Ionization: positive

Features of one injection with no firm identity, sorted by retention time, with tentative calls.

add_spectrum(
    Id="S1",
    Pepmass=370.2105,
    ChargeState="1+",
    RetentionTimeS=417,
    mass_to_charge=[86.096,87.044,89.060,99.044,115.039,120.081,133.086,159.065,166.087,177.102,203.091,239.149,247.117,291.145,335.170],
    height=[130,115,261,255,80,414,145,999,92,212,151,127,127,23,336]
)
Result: Fragments with one fitting formula: 120.081 C8H10N+, 115.039 C5H7O3+, 89.060 C4H9O2+, 87.044 C4H7O2+, 86.096 C5H12N+. No confident formula. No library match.

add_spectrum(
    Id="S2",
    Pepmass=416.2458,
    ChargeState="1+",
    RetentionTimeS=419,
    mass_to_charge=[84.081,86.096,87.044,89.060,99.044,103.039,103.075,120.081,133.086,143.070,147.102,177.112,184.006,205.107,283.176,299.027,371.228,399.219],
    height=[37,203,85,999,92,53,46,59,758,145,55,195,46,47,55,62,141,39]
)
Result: Ion formula probably C17H38NO10+. Confidence 0.75.
Assigned peaks: 371.228 C16H35O9+ loss of CH3NO; 283.176 C12H27O7+ loss of C5H11NO3; 205.107 C9H17O5+; 177.112 C8H17O4+; 147.102 C7H15O3+; 143.070 C7H11O3+; 133.086 C6H13O3+; 103.075 C5H11O2+; 103.039 C4H7O3+; 99.044 C5H7O2+; 89.060 C4H9O2+; 87.044 C4H7O2+

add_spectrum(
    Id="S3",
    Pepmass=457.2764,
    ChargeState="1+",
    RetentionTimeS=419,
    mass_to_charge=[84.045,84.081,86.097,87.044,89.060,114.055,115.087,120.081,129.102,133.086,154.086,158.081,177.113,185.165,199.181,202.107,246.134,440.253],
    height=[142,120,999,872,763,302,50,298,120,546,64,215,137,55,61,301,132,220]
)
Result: Ion formula probably C19H41N2O10+. Another ion of the same compound would help confirm this. Confidence 0.69.
Assigned peaks: 246.134 C11H20NO5+; 202.107 C9H16NO4+; 199.181 C11H23N2O+; 185.165 C10H21N2O+; 177.113 C8H17O4+; 158.081 C7H12NO3+; 154.086 C8H12NO2+; 133.086 C6H13O3+; 129.102 C6H13N2O+; 120.081 C8H10N+; 115.087 C5H11N2O+; 114.055 C5H8NO2+; 89.060 C4H9O2+; 87.044 C4H7O2+; 86.097 C5H12N+; 84.081 C5H10N+; 84.045 C4H6NO+

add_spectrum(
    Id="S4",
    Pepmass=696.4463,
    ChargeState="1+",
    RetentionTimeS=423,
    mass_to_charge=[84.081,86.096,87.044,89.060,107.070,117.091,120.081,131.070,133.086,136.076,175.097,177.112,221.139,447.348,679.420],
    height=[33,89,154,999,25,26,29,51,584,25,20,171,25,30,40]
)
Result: Fragments with one fitting formula: 131.070 C6H11O3+, 89.060 C4H9O2+, 87.044 C4H7O2+, 86.096 C5H12N+. Formula candidates: C34H67NO11P+ 0.13; C33H66N3O10S+ 0.09. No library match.

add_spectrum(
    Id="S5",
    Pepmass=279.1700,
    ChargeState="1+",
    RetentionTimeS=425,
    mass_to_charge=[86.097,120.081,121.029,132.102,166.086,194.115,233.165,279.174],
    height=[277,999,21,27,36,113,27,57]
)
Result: Tentatively H-Phe-Leu-OH, CC(C)CC(NC(=O)C(N)Cc1ccccc1)C(=O)O or a related isomer (C15H22N2O3, [M+H]+). Likely class: Carboxylic acids and derivatives. Confidence 0.54.
Assigned peaks: 120.081 C8H10N+ loss of C7H13NO3; 86.097 C5H12N+ loss of C10H11NO3

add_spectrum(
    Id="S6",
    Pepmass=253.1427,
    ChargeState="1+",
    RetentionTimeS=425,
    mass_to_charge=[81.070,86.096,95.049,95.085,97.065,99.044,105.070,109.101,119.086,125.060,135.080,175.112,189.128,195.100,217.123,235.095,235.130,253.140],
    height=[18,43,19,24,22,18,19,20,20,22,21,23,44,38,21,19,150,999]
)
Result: Losses from the precursor: CH2O2 + H2O to 189.128. Fragments with one fitting formula: 119.086 C9H11+, 109.101 C8H13+, 105.070 C8H9+, 95.085 C7H11+, 86.096 C5H12N+, 81.070 C6H9+. No confident formula. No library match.

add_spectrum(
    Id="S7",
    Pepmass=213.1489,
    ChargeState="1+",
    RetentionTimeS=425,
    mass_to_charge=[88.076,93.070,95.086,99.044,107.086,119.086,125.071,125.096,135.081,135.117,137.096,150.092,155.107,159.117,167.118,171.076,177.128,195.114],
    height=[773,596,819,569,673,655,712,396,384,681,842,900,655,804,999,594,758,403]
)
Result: Losses from the precursor: 2 H2O to 177.128, 3 H2O to 159.117. Fragments with one fitting formula: 167.118 C9H15N2O+, 135.117 C10H15+, 107.086 C8H11+, 99.044 C5H7O2+, 95.086 C7H11+, 93.070 C7H9+. No confident formula. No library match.

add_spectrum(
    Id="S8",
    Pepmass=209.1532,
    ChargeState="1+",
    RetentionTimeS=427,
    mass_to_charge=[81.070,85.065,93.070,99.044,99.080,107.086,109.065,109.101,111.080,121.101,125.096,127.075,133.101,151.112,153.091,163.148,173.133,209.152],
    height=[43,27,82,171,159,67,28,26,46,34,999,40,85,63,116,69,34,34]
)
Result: Ion formula C13H21O2+; adduct and structure open. A better scan would help confirm this. Confidence 0.98.
Assigned peaks: 209.152 C13H21O2+ (precursor); 163.148 C12H19+ loss of CH2O2; 153.091 C9H13O2+ loss of C4H8; 151.112 C10H15O+ loss of C3H6O; 133.101 C10H13+ loss of C3H8O2; 127.075 C7H11O2+ loss of C6H10; 125.096 C8H13O+ loss of C5H8O; 111.080 C7H11O+ loss of C6H10O; 107.086 C8H11+ loss of C5H10O2; 99.080 C6H11O+ loss of C7H10O; 99.044 C5H7O2+ loss of C8H14; 93.070 C7H9+ loss of C6H12O2; 81.070 C6H9+ loss of C7H12O2
